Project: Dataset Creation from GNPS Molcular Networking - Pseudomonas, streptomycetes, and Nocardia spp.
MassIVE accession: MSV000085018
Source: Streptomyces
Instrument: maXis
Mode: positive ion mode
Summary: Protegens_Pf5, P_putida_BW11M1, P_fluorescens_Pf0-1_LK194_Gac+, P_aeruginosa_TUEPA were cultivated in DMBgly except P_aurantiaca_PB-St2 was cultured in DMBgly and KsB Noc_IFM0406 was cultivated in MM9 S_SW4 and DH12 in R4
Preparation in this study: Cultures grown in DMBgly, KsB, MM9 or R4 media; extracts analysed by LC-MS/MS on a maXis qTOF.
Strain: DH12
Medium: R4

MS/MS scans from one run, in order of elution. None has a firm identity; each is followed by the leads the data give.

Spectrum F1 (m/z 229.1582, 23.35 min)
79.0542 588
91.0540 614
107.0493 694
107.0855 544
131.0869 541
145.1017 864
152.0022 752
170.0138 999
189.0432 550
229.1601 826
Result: Tentative composition C16H21O+. Estimated probability 0.76.
Annotated peaks: 79.0542 C6H7+ loss of C10H14O | 91.0540 C7H7+ loss of C9H14O | 107.0493 C7H7O+ loss of C9H14 | 107.0855 C8H11+ loss of C8H10O | 145.1017 C11H13+ loss of C5H8O | 229.1601 C16H21O+ precursor

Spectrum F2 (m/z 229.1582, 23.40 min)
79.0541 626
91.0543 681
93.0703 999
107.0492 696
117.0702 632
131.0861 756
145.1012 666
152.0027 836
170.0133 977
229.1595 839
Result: Tentative composition C16H21O+. Estimated probability 0.76.
Annotated peaks: 79.0541 C6H7+ loss of C10H14O | 91.0543 C7H7+ loss of C9H14O | 93.0703 C7H9+ loss of C9H12O | 107.0492 C7H7O+ loss of C9H14 | 117.0702 C9H9+ loss of C7H12O | 131.0861 C10H11+ loss of C6H10O | 145.1012 C11H13+ loss of C5H8O | 229.1595 C16H21O+ precursor

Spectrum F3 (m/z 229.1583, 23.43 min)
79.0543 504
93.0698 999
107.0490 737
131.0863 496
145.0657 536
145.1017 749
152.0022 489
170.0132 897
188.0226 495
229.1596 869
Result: Tentative composition C16H21O+. Estimated probability 0.76.
Annotated peaks: 79.0543 C6H7+ loss of C10H14O | 93.0698 C7H9+ loss of C9H12O | 107.0490 C7H7O+ loss of C9H14 | 131.0863 C10H11+ loss of C6H10O | 145.0657 C10H9O+ loss of C6H12 | 145.1017 C11H13+ loss of C5H8O | 229.1596 C16H21O+ precursor

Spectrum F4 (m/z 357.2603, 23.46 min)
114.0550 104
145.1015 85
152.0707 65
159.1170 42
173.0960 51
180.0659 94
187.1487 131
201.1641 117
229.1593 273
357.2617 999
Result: The ion is C18H38NaO5+. This ion alone may not settle the call.

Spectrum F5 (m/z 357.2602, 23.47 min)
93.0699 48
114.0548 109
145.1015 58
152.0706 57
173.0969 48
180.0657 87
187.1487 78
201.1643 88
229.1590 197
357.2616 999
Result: The ion is C18H38NaO5+. This ion alone may not settle the call.

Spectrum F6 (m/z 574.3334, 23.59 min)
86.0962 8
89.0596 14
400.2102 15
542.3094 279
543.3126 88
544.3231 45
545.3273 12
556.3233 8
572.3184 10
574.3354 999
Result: Losses from the precursor: CH4O to 542.3094. By mass alone: 89.0596 C4H9O2+. No formula scored well. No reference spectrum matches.

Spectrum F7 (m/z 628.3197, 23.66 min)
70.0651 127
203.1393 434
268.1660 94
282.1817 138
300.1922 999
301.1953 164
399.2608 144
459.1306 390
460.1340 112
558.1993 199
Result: By mass alone: 70.0651 C4H8N+. No formula scored well. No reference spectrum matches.

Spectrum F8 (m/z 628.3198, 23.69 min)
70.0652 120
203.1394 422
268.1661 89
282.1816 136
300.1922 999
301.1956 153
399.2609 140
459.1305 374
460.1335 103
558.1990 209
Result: By mass alone: 70.0652 C4H8N+. No formula scored well. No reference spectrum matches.

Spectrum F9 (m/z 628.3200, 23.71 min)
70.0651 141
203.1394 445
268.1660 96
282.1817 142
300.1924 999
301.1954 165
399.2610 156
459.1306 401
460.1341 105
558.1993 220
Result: By mass alone: 70.0651 C4H8N+. No formula scored well. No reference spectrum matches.

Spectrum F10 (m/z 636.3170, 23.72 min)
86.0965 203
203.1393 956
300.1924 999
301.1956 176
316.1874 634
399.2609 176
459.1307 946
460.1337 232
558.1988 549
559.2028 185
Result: By mass alone: 86.0965 C5H12N+. Commonly read as 86.0965 (leucine or isoleucine immonium), though other structures fit. No formula scored well. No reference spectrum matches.

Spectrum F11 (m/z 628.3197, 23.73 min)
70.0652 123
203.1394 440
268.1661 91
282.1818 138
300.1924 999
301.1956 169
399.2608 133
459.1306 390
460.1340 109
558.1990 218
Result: By mass alone: 70.0652 C4H8N+. No formula scored well. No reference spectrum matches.

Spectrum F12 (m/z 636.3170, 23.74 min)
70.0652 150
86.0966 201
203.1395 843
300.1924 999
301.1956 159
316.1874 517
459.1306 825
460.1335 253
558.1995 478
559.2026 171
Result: By mass alone: 86.0966 C5H12N+, 70.0652 C4H8N+. Commonly read as 86.0966 (leucine or isoleucine immonium), 70.0652 (proline immonium), though other structures fit. No formula scored well. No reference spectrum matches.

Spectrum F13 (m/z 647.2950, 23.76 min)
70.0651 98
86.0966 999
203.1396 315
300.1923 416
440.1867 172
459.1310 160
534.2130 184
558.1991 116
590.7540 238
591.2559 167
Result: By mass alone: 86.0966 C5H12N+, 70.0651 C4H8N+. Commonly read as 86.0966 (leucine or isoleucine immonium), though other structures fit. No formula scored well. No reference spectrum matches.

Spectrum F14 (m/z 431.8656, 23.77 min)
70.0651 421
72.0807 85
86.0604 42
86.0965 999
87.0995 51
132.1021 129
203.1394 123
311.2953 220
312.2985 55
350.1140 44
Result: By mass alone: 132.1021 C6H14NO2+, 86.0965 C5H12N+, 72.0807 C4H10N+, 70.0651 C4H8N+. Commonly read as 86.0965 (leucine or isoleucine immonium), 70.0651 (proline immonium), though other structures fit. No formula scored well. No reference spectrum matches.

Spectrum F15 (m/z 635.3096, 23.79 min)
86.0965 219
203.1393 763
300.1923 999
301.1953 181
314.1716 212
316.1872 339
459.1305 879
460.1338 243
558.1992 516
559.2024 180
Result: By mass alone: 86.0965 C5H12N+. Commonly read as 86.0965 (leucine or isoleucine immonium), though other structures fit. No formula scored well. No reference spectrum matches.

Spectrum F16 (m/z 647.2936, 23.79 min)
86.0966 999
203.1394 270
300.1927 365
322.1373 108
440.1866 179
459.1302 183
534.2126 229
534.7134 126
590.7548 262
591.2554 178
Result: By mass alone: 86.0966 C5H12N+. Commonly read as 86.0966 (leucine or isoleucine immonium), though other structures fit. No formula scored well. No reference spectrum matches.

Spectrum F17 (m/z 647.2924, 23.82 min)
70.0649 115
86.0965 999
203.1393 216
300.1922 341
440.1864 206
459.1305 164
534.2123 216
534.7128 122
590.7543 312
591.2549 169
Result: By mass alone: 86.0965 C5H12N+, 70.0649 C4H8N+. Commonly read as 86.0965 (leucine or isoleucine immonium), though other structures fit. No formula scored well. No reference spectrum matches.

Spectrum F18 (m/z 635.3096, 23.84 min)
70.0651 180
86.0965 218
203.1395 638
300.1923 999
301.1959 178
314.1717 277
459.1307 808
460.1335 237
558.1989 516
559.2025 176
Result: By mass alone: 86.0965 C5H12N+, 70.0651 C4H8N+. Commonly read as 86.0965 (leucine or isoleucine immonium), 70.0651 (proline immonium), though other structures fit. No formula scored well. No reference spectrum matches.

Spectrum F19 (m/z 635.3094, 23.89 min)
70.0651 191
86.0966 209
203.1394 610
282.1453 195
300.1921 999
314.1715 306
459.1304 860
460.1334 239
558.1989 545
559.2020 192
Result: By mass alone: 86.0966 C5H12N+, 70.0651 C4H8N+. Commonly read as 86.0966 (leucine or isoleucine immonium), 70.0651 (proline immonium), though other structures fit. No formula scored well. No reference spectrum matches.

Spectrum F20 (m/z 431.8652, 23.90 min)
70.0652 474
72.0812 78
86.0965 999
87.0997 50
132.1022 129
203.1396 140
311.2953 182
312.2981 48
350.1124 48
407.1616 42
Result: By mass alone: 132.1022 C6H14NO2+, 86.0965 C5H12N+, 72.0812 C4H10N+, 70.0652 C4H8N+. Commonly read as 86.0965 (leucine or isoleucine immonium), 70.0652 (proline immonium), though other structures fit. No formula scored well. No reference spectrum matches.

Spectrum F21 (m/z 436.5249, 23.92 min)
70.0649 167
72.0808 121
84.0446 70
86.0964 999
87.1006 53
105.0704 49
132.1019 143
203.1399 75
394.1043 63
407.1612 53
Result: By mass alone: 132.1019 C6H14NO2+, 86.0964 C5H12N+, 84.0446 C4H6NO+, 72.0808 C4H10N+, 70.0649 C4H8N+. Commonly read as 86.0964 (leucine or isoleucine immonium), 70.0649 (proline immonium), though other structures fit. No formula scored well. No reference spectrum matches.

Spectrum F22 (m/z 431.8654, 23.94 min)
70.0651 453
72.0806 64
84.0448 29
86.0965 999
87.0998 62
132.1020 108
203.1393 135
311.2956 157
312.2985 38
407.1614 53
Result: By mass alone: 132.1020 C6H14NO2+, 86.0965 C5H12N+, 72.0806 C4H10N+, 70.0651 C4H8N+. Commonly read as 86.0965 (leucine or isoleucine immonium), 70.0651 (proline immonium), though other structures fit. No formula scored well. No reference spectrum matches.

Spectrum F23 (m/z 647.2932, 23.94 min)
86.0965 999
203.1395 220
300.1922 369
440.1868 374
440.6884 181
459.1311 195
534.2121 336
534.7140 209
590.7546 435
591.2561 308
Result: By mass alone: 86.0965 C5H12N+. Commonly read as 86.0965 (leucine or isoleucine immonium), though other structures fit. No formula scored well. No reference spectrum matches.

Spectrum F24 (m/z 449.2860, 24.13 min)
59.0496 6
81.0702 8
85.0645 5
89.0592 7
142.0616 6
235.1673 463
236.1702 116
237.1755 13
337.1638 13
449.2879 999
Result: [M+Na]+ of C24H42O6; best candidate, uncertain: CC(C)(C)CC(C)(C)c1ccc(OCCOCCOCCOCCOCCO)cc1. This ion alone may not settle the call. Estimated probability 0.54.
Annotated peaks: 235.1673 C13H24NaO2+ | 449.2879 C24H42NaO6+ precursor

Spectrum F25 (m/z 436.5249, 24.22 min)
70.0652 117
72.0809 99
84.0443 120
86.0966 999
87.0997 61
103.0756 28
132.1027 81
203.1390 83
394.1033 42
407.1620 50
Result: By mass alone: 132.1027 C6H14NO2+, 86.0966 C5H12N+, 84.0443 C4H6NO+, 72.0809 C4H10N+, 70.0652 C4H8N+. Commonly read as 86.0966 (leucine or isoleucine immonium), though other structures fit. No formula scored well. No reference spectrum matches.

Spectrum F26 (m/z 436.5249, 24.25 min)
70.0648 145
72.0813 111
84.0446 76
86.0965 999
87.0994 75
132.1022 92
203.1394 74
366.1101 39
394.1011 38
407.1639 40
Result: By mass alone: 132.1022 C6H14NO2+, 86.0965 C5H12N+, 84.0446 C4H6NO+, 72.0813 C4H10N+, 70.0648 C4H8N+. Commonly read as 86.0965 (leucine or isoleucine immonium), though other structures fit. No formula scored well. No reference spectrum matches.

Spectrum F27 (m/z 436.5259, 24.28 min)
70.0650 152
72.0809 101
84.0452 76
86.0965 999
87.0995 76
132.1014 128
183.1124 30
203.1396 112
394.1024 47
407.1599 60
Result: By mass alone: 86.0965 C5H12N+, 84.0452 C4H6NO+, 72.0809 C4H10N+, 70.0650 C4H8N+. Commonly read as 86.0965 (leucine or isoleucine immonium), 70.0650 (proline immonium), though other structures fit. No formula scored well. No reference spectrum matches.

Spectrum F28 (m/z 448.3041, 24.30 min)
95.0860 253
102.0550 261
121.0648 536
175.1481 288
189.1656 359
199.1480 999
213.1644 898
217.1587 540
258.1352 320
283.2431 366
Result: Tentative composition C26H42NO5+. Estimated probability 0.63.
Annotated peaks: 95.0860 C7H11+ | 102.0550 C4H8NO2+ | 121.0648 C8H9O+ | 175.1481 C13H19+ | 199.1480 C15H19+ | 213.1644 C16H21+ | 217.1587 C15H21O+ | 258.1352 C12H20NO5+ loss of C14H22 | 283.2431 C21H31+ loss of C5H11NO5

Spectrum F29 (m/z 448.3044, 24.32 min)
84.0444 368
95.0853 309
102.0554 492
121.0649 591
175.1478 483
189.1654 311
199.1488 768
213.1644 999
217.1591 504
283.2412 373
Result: Tentative composition C26H42NO5+. Estimated probability 0.63.
Annotated peaks: 84.0444 C4H6NO+ | 95.0853 C7H11+ | 102.0554 C4H8NO2+ | 121.0649 C8H9O+ | 175.1478 C13H19+ | 199.1488 C15H19+ | 213.1644 C16H21+ | 217.1591 C15H21O+

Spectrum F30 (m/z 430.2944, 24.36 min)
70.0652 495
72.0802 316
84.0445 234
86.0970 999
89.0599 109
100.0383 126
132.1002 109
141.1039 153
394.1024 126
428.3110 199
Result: Tentative composition C26H40NO4+. Estimated probability 0.82.
Annotated peaks: 70.0652 C4H8N+ | 72.0802 C4H10N+ | 84.0445 C4H6NO+ | 86.0970 C5H12N+
